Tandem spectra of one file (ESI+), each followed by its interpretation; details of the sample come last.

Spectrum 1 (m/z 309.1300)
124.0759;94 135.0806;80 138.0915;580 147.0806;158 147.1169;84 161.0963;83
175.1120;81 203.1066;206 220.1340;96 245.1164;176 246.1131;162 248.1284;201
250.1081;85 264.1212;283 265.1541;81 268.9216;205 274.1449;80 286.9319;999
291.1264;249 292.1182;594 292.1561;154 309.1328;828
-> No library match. No confident formula. Small ions: 147.1169 C11H15+, 135.0806 C9H11O+. Elutes at 249 s.

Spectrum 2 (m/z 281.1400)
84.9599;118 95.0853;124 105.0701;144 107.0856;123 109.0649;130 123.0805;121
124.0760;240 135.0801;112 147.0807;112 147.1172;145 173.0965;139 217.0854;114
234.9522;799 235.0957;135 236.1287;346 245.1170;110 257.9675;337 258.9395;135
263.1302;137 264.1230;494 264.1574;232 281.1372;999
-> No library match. No confident formula. Losses from the precursor: H2O to 263.1302. Small ions: 147.1172 C11H15+, 124.0760 C7H10NO+, 123.0805 C8H11O+, 109.0649 C7H9O+, 107.0856 C8H11+, 105.0701 C8H9+, 95.0853 C7H11+. Elutes at 256 s.

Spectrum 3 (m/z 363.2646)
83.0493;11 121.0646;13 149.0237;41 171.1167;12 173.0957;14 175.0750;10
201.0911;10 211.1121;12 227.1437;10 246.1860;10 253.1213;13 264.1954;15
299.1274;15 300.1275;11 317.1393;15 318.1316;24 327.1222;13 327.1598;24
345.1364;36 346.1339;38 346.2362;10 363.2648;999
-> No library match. No confident formula. Small ions: 171.1167 C13H15+, 83.0493 C5H7O+. Elutes at 249 s.

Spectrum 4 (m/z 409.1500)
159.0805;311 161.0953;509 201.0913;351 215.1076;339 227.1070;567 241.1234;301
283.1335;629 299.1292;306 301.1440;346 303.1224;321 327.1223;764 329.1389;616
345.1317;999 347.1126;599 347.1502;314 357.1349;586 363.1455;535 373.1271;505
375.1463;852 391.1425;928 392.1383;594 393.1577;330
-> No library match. No confident formula. Losses from the precursor: CH2O2 to 363.1455. Elutes at 254 s.

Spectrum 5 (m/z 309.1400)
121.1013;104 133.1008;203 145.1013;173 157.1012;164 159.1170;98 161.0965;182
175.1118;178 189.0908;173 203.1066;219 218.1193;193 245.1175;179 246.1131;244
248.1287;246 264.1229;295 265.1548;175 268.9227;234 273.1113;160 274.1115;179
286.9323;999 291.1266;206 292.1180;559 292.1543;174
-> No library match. No confident formula. Small ions: 157.1012 C12H13+, 145.1013 C11H13+. Elutes at 255 s.

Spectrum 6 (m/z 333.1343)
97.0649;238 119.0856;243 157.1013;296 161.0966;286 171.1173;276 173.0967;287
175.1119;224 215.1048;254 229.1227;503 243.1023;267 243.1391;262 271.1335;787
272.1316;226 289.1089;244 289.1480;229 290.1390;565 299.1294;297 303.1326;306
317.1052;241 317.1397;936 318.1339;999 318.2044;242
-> Best ion formula, uncertain: C18H21O6+. A better scan would help confirm this. Elutes at 255 s.

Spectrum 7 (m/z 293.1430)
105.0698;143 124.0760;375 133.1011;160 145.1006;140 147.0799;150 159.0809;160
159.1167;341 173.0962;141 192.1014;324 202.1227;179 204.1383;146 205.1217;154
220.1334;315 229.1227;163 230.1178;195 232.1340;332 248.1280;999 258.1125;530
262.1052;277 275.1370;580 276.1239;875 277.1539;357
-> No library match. No confident formula. Small ions: 159.1167 C12H15+, 145.1006 C11H13+, 133.1011 C10H13+, 124.0760 C7H10NO+, 105.0698 C8H9+. Elutes at 252 s.

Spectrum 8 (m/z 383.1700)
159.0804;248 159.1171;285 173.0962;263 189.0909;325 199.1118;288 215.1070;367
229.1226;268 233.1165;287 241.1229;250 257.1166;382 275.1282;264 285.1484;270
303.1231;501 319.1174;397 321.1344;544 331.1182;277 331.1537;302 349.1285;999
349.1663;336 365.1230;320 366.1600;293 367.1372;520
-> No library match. Formula candidates: C19H27O8+ (score 0.87, explains 91%). Top candidate: [M+H]+ of C19H26O8. Assuming C19H27O8+: fragments: 367.1372 C18H23O8+, 349.1285 C18H21O7+, 331.1182 C18H19O6+, 321.1344 C17H21O6+, 319.1174 C17H19O6+, 303.1231 C17H19O5+, 285.1484 C18H21O3+, 275.1282 C16H19O4+, 257.1166 C16H17O3+, 241.1229 C16H17O2+, 233.1165 C14H17O3+, 229.1226 C15H17O2+, 215.1070 C14H15O2+, 199.1118 C14H15O+, 189.0909 C12H13O2+, 173.0962 C12H13O+, 159.1171 C12H15+, 159.0804 C11H11O+. Elutes at 253 s.

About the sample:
Source given for the study: environmental samples
Instrument: Q Exactive
Preparation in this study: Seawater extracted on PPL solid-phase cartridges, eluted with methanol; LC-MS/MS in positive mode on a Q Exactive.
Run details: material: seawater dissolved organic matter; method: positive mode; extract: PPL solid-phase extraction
Study: Marine DOM Hawaii K-Bay Survey
Tags: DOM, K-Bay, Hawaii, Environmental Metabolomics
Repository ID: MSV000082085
